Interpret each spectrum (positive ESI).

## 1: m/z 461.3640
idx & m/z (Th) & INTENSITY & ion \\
1 & 137.096 & 5 & C9H13O+ \\
2 & 149.097 & 31 & C10H13O+ \\
3 & 165.091 & 100 & C10H13O2+ \\
4 & 166.095 & 13 &  \\
5 & 189.128 & 20 & C13H17O+ \\
Best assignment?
Ion formula probably C29H49O4+. (p = 0.73). It comes off at 385 s.

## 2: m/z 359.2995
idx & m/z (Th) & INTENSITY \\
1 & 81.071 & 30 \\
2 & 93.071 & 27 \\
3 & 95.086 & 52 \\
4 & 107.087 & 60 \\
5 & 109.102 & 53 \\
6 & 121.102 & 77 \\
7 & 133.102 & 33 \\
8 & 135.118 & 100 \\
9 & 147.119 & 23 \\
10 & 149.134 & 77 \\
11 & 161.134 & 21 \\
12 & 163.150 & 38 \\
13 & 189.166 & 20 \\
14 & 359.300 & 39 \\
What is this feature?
Small ions: 121.102 C9H13+, 109.102 C8H13+, 107.087 C8H11+, 95.086 C7H11+, 93.071 C7H9+, 81.071 C6H9+. Formula: undetermined. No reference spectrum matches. It comes off at 409 s.

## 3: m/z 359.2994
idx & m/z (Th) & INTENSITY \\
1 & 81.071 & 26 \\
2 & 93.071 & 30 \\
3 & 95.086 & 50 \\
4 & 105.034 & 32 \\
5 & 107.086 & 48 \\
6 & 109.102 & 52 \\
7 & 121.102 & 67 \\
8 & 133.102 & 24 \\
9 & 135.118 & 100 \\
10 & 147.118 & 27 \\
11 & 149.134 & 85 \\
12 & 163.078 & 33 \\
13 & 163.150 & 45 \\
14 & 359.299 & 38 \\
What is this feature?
Small ions: 121.102 C9H13+, 109.102 C8H13+, 107.086 C8H11+, 95.086 C7H11+, 93.071 C7H9+, 81.071 C6H9+. Formula: undetermined. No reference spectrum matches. It comes off at 402 s.

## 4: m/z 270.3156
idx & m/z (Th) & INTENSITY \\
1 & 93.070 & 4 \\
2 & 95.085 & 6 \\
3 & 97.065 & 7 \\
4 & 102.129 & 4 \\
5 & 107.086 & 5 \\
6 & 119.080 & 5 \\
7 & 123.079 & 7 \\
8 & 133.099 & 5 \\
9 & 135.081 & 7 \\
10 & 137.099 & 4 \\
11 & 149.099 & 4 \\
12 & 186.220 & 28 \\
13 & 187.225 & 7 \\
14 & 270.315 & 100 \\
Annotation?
The ion is C18H40N+. It comes off at 372 s.

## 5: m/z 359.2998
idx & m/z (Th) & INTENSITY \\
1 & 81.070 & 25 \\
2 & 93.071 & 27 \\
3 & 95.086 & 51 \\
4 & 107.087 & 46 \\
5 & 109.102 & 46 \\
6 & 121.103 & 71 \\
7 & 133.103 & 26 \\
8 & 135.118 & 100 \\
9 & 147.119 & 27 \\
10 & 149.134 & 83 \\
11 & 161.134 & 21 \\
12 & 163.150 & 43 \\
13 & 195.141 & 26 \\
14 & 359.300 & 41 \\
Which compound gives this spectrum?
Small ions: 121.103 C9H13+, 109.102 C8H13+, 107.087 C8H11+, 95.086 C7H11+, 93.071 C7H9+, 81.070 C6H9+. Formula: undetermined. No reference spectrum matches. It comes off at 408 s.

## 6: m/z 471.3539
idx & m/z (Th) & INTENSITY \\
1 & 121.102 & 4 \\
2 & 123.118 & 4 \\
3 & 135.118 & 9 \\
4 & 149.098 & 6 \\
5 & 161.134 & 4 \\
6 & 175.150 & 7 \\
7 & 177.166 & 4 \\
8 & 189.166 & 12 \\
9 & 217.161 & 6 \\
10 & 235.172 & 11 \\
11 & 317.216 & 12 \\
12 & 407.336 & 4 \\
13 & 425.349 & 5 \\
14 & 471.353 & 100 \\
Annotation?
Mass differences fit CH2O2 to 425.349, CH2O2 + H2O to 407.336. Small ions: 123.118 C9H15+, 121.102 C9H13+. Formula: undetermined. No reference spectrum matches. It comes off at 404 s.

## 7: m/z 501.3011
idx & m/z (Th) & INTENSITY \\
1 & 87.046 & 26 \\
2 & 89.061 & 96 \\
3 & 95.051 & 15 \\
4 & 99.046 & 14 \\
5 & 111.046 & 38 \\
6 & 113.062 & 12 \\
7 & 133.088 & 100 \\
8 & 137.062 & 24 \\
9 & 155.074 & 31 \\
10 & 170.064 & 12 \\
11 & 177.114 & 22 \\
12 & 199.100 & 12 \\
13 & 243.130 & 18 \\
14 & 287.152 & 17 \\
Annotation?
Small ions: 89.061 C4H9O2+. Formula: undetermined. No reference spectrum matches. It comes off at 247 s.

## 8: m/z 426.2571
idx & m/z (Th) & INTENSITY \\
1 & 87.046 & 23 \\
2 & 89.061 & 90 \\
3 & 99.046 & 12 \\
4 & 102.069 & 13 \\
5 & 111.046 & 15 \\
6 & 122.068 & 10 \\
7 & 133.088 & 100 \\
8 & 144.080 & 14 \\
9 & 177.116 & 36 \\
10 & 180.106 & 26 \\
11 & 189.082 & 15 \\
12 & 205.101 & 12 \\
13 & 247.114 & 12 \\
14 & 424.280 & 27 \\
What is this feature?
Small ions: 89.061 C4H9O2+, 87.046 C4H7O2+. Formula: undetermined. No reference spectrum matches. It comes off at 250 s.

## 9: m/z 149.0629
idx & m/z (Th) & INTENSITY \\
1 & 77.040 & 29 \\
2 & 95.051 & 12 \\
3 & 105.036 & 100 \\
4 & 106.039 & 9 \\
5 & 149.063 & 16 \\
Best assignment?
Formula candidates: C6H13O2S+ (score 0.51, explains 69%). If C6H13O2S+: fragment formulas: 105.036 C4H9OS+, 77.040 C3H9S+. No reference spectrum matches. It comes off at 254 s.

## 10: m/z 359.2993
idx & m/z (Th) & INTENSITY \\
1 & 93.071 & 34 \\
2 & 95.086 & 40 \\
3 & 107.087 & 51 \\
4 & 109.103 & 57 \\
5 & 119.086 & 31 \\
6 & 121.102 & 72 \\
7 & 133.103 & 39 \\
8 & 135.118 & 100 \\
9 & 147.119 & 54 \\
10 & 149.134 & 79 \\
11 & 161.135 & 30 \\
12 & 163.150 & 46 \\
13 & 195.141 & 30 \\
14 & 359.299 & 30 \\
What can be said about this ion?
Small ions: 135.118 C10H15+, 121.102 C9H13+, 107.087 C8H11+, 95.086 C7H11+, 93.071 C7H9+. Formula: undetermined. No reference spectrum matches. It comes off at 414 s.

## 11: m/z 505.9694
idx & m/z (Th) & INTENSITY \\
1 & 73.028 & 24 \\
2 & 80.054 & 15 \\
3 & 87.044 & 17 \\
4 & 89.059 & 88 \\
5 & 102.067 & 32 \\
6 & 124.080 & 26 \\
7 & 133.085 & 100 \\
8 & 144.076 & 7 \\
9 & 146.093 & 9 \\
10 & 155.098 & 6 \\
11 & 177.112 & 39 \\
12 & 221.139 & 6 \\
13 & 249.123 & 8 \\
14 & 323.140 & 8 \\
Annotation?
Small ions: 89.059 C4H9O2+, 87.044 C4H7O2+, 73.028 C3H5O2+. Formula: undetermined. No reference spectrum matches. It comes off at 274 s.

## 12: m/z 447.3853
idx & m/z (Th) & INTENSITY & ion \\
1 & 95.085 & 5 & C7H11+ \\
2 & 97.063 & 4 & C6H9O+ \\
3 & 123.080 & 4 & C8H11O+ \\
4 & 149.097 & 100 & C10H13O+ \\
5 & 150.100 & 12 &  \\
6 & 151.075 & 6 & C9H11O2+ \\
7 & 165.093 & 13 &  \\
8 & 175.113 & 8 & C12H15O+ \\
9 & 189.129 & 27 & C13H17O+ \\
10 & 190.132 & 6 &  \\
11 & 203.144 & 8 & C14H19O+ \\
12 & 445.313 & 14 &  \\
Identity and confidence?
C29H51O3+; most likely C29H50O3 as [M+H]+. No structure assigned. This scan alone may not settle the call. (p = 0.80). It comes off at 388 s.

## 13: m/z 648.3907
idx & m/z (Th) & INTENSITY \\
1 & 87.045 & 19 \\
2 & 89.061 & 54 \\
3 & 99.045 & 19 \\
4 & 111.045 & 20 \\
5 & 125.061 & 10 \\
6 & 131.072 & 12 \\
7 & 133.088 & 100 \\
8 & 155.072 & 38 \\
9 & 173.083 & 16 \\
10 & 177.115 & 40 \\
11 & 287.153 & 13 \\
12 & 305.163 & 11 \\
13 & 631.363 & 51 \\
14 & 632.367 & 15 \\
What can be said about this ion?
Mass differences fit NH3 to 631.363. Small ions: 125.061 C7H9O2+, 89.061 C4H9O2+, 87.045 C4H7O2+. Formula candidates: C32H58NO12+ (score 0.25, explains 96%). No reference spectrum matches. It comes off at 234 s.

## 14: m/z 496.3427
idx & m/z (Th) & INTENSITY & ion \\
1 & 95.086 & 8 & C7H11+ \\
2 & 104.107 & 20 & C5H14NO+ \\
3 & 123.042 & 12 & C7H7O2+ \\
4 & 137.057 & 8 &  \\
5 & 165.091 & 65 & C10H13O2+ \\
6 & 166.096 & 14 &  \\
7 & 177.093 & 10 &  \\
8 & 181.084 & 10 & C10H13O3+ \\
9 & 184.074 & 100 &  \\
10 & 185.078 & 9 &  \\
11 & 203.104 & 11 & C13H15O2+ \\
12 & 205.122 & 11 & C13H17O2+ \\
13 & 439.323 & 11 &  \\
14 & 496.340 & 13 & C24H51NO7P+ precursor \\
Annotation?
The ion is C24H51NO7P+. Class: Glycerophospholipids. This scan alone may not settle the call. (p = 0.98). It comes off at 386 s.

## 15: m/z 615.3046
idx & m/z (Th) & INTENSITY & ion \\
1 & 133.084 & 8 &  \\
2 & 148.071 & 5 & C4H10N3O3+ \\
3 & 177.109 & 6 &  \\
4 & 180.099 & 14 &  \\
5 & 202.080 & 61 &  \\
6 & 303.162 & 6 &  \\
7 & 313.147 & 100 &  \\
8 & 314.151 & 16 &  \\
9 & 315.162 & 14 &  \\
10 & 325.147 & 45 &  \\
11 & 326.151 & 11 &  \\
12 & 327.161 & 5 &  \\
13 & 490.224 & 5 &  \\
14 & 615.306 & 25 & C33H44N4NaO6+ precursor \\
Annotation?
Tentatively Urobilinogen, CCC1=C(C)C(Cc2[nH]c(Cc3[nH]c(CC4NC(=O)C(C)=C4CC)c(C)c3CCC(=O)O)c(CCC(=O)O)c2C)NC1=O (C33H44N4O6, [M+Na]+). Class: Tetrapyrroles and derivatives. (p = 0.55). It comes off at 329 s.
Ranked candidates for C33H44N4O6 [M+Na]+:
- 0.55 Urobilinogen, CCC1=C(C)C(Cc2[nH]c(Cc3[nH]c(CC4NC(=O)C(C)=C4CC)c(C)c3CCC(=O)O)c(CCC(=O)O)c2C)NC1=O
- 0.16 CCC1=C(C)C(Cc2[nH]c(Cc3[nH]c(CC4NC(=O)C(CC)=C4C)c(C)c3CCC(=O)O)c(CCC(=O)O)c2C)NC1=O
- 0.29 something else

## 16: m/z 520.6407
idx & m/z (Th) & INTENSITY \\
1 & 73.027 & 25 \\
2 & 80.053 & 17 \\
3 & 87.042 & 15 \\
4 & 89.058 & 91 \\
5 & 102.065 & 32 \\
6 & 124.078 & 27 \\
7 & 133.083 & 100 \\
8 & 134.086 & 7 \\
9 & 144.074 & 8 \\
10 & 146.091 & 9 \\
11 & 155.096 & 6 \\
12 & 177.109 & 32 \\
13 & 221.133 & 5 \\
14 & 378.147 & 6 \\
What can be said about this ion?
Small ions: 89.058 C4H9O2+, 87.042 C4H7O2+, 73.027 C3H5O2+. Formula: undetermined. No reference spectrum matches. It comes off at 276 s.

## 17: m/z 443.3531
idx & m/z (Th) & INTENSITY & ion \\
1 & 93.071 & 5 & C7H9+ \\
2 & 95.086 & 9 & C7H11+ \\
3 & 109.100 & 8 & C8H13+ \\
4 & 121.102 & 8 & C9H13+ \\
5 & 123.043 & 8 & C7H7O2+ \\
6 & 123.080 & 10 & C8H11O+ \\
7 & 137.095 & 8 & C9H13O+ \\
8 & 147.116 & 6 & C11H15+ \\
9 & 149.097 & 39 & C10H13O+ \\
10 & 165.092 & 100 & C10H13O2+ \\
11 & 166.096 & 10 &  \\
12 & 177.089 & 5 & C11H13O2+ \\
13 & 179.069 & 5 & C10H11O3+ \\
14 & 189.128 & 14 & C13H17O+ \\
Best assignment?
Ion formula probably C29H47O3+. This ion alone may not settle the call. (p = 0.57). It comes off at 382 s.

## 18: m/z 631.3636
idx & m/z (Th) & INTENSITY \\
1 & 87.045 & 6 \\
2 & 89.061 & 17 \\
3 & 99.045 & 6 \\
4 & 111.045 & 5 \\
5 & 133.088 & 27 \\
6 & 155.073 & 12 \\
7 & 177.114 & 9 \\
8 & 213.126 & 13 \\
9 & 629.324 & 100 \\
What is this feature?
Small ions: 99.045 C5H7O2+, 89.061 C4H9O2+, 87.045 C4H7O2+. Formula: undetermined. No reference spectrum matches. It comes off at 234 s.

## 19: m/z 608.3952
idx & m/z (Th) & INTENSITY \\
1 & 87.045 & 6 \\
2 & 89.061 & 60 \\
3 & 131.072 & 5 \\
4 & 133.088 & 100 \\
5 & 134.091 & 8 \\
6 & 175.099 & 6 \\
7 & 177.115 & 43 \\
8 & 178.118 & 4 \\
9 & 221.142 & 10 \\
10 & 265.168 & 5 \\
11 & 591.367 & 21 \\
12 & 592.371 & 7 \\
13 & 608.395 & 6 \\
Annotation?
Mass differences fit NH3 to 591.367. Small ions: 89.061 C4H9O2+, 87.045 C4H7O2+. Formula: undetermined. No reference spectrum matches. It comes off at 235 s.

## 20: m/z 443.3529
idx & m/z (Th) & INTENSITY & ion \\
1 & 107.086 & 4 & C8H11+ \\
2 & 123.080 & 5 & C8H11O+ \\
3 & 137.058 & 4 & C8H9O2+ \\
4 & 137.097 & 6 & C9H13O+ \\
5 & 149.096 & 19 & C10H13O+ \\
6 & 151.076 & 5 & C9H11O2+ \\
7 & 165.091 & 100 & C10H13O2+ \\
8 & 166.095 & 6 &  \\
9 & 189.128 & 11 & C13H17O+ \\
10 & 237.110 & 5 &  \\
Identity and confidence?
Ion formula probably C29H47O3+. This ion alone may not settle the call. (p = 0.68). It comes off at 380 s.

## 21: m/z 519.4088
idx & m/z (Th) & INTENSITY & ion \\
1 & 121.099 & 13 & C9H13+ \\
2 & 123.079 & 16 & C8H11O+ \\
3 & 133.100 & 17 & C10H13+ \\
4 & 137.094 & 12 & C9H13O+ \\
5 & 145.131 & 98 & C7H17N2O+ \\
6 & 165.088 & 15 & C5H13N2O4+ \\
7 & 262.248 & 46 &  \\
8 & 339.263 & 26 & C19H35N2O3+ \\
9 & 413.228 & 16 &  \\
10 & 431.240 & 15 &  \\
11 & 483.389 & 100 & C31H51N2O2+ \\
12 & 484.392 & 41 &  \\
13 & 501.399 & 20 & C31H53N2O3+ \\
14 & 517.342 & 19 &  \\
Which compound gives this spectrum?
C31H55N2O4+; most likely C31H54N2O4 as [M+H]+. No structure assigned. Class: Steroids and steroid derivatives. This scan alone may not settle the call. (p = 0.86). It comes off at 339 s.
Ranked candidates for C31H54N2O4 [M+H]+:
- 0.18 CC(=O)NCCCCCNC(=O)CCC(C)C1CCC2C3CCC4CC(O)CCC4(C)C3CC(O)C12C (in silico)
- 0.04 CC(=O)NCCCCCNC(=O)CCC(C)C1CCC2C3CC(O)C4CC(O)CCC4(C)C3CCC12C (in silico)
- 0.78 something else

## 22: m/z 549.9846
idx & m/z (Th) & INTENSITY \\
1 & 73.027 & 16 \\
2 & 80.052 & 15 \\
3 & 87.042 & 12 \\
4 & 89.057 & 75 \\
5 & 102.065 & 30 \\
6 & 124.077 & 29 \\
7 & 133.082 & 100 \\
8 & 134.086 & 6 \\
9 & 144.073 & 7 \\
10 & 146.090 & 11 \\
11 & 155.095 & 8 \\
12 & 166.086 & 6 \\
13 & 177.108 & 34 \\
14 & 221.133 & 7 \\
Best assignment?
Small ions: 146.090 C5H12N3O2+, 73.027 C3H5O2+. Formula: undetermined. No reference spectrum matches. It comes off at 278 s.

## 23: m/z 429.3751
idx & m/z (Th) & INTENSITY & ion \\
1 & 107.085 & 5 & C8H11+ \\
2 & 109.102 & 7 & C8H13+ \\
3 & 123.042 & 4 & C7H7O2+ \\
4 & 123.080 & 6 & C8H11O+ \\
5 & 137.059 & 4 & C8H9O2+ \\
6 & 149.096 & 100 & C10H13O+ \\
7 & 150.099 & 9 &  \\
8 & 165.090 & 7 & C10H13O2+ \\
9 & 175.112 & 11 & C12H15O+ \\
10 & 177.091 & 5 & C11H13O2+ \\
11 & 189.128 & 41 & C13H17O+ \\
12 & 190.132 & 7 &  \\
13 & 203.145 & 11 & C14H19O+ \\
What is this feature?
The ion is C29H49O2+. Class: Prenol lipids. This scan alone may not settle the call. (p = 0.98). It comes off at 382 s.
Ranked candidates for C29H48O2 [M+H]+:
- 0.09 CC(C)=CCCC(C)CCCC(C)CCCC1(C)CCc2c(C)c(O)c(C)c(C)c2O1
- 0.05 Cc1cc(C)c2c(c1C)OC(C)(CCCC(C)CCCC(C)CCCC1(C)CO1)CC2 (in silico)
- 0.03 Cc1cc(C)c2c(c1C)OC(C)(CCCC(C)CCCC(C)CCCC(C)C=O)CC2 (in silico)
- 0.83 something else

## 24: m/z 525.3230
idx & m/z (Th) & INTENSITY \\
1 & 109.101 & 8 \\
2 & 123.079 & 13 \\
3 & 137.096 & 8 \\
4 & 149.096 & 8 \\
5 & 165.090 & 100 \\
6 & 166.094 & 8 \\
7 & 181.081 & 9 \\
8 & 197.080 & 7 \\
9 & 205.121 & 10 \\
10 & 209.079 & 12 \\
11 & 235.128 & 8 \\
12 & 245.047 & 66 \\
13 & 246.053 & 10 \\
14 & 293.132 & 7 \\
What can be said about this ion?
Formula: undetermined. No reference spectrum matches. It comes off at 371 s.

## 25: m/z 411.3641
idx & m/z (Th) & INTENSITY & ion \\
1 & 121.102 & 12 & C9H13+ \\
2 & 123.042 & 11 &  \\
3 & 149.096 & 100 & C10H13O+ \\
4 & 150.100 & 8 &  \\
5 & 163.112 & 10 & C11H15O+ \\
6 & 174.102 & 8 &  \\
7 & 175.112 & 28 & C12H15O+ \\
8 & 181.084 & 8 &  \\
9 & 189.127 & 73 & C13H17O+ \\
10 & 190.129 & 11 &  \\
11 & 203.144 & 11 & C14H19O+ \\
12 & 209.079 & 14 &  \\
13 & 223.094 & 9 &  \\
14 & 411.367 & 7 &  \\
Best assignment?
Ion formula probably C29H47O+. This ion alone may not settle the call. (p = 0.70). It comes off at 382 s.

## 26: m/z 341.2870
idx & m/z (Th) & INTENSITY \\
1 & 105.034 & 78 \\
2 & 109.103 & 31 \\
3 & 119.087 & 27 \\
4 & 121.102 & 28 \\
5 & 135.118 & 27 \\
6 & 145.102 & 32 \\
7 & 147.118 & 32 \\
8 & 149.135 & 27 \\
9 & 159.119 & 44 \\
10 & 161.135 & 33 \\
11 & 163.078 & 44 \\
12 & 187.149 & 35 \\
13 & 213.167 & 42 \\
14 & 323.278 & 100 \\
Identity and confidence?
Ion formula probably C24H37O+. It comes off at 408 s.

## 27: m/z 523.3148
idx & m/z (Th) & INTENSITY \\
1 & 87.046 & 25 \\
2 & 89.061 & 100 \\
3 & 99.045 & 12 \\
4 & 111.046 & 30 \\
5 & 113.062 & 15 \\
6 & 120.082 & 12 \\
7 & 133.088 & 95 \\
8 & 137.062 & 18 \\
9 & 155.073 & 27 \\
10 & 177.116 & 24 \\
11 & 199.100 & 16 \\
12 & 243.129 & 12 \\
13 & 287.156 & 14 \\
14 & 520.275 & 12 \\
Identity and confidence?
Small ions: 99.045 C5H7O2+. Formula: undetermined. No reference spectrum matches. It comes off at 247 s.

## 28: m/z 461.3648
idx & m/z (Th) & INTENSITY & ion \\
1 & 95.085 & 6 & C7H11+ \\
2 & 97.066 & 6 & C6H9O+ \\
3 & 121.102 & 6 & C9H13+ \\
4 & 123.042 & 6 & C7H7O2+ \\
5 & 123.080 & 6 & C8H11O+ \\
6 & 137.058 & 7 & C8H9O2+ \\
7 & 137.094 & 7 & C9H13O+ \\
8 & 149.096 & 42 & C10H13O+ \\
9 & 165.092 & 100 & C10H13O2+ \\
10 & 166.095 & 11 &  \\
11 & 175.113 & 9 & C12H15O+ \\
12 & 177.091 & 6 & C11H13O2+ \\
13 & 189.128 & 27 & C13H17O+ \\
14 & 255.121 & 8 &  \\
Best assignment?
Ion formula probably C29H49O4+. Class: Prenol lipids. (p = 0.73). It comes off at 387 s.
Ranked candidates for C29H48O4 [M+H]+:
- 0.30 13'-carboxy-alpha-tocopherol, Cc1c(C)c2c(c(C)c1O)CCC(C)(CCCC(C)CCCC(C)CCCC(C)C(=O)O)O2
- 0.03 CCCC(Oc1c(C)c(C)c2c(c1C)CCC(C)(CCCC(C)CCCC(C)C)O2)C(=O)O
- 0.67 something else

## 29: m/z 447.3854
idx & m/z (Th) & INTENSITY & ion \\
1 & 99.043 & 4 & C5H7O2+ \\
2 & 113.060 & 4 & C6H9O2+ \\
3 & 121.104 & 4 &  \\
4 & 123.081 & 11 & C8H11O+ \\
5 & 123.117 & 5 & C9H15+ \\
6 & 137.062 & 4 &  \\
7 & 149.096 & 100 & C10H13O+ \\
8 & 150.101 & 7 &  \\
9 & 163.074 & 5 & C10H11O2+ \\
10 & 165.092 & 20 & C10H13O2+ \\
11 & 175.112 & 12 & C12H15O+ \\
12 & 189.129 & 33 &  \\
13 & 203.144 & 6 & C14H19O+ \\
14 & 445.316 & 5 &  \\
What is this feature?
C29H51O3+; most likely C29H50O3 as [M+H]+. No structure assigned. This scan alone may not settle the call. (p = 0.81). It comes off at 390 s.

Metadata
Organism or sample type: Homo sapiens
MS platform: maXis
Study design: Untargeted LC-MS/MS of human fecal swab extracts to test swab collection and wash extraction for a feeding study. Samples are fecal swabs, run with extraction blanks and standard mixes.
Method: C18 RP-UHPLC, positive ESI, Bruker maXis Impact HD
Material: feces (swab extract)
Extract: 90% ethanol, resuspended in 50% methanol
Title: feeding study
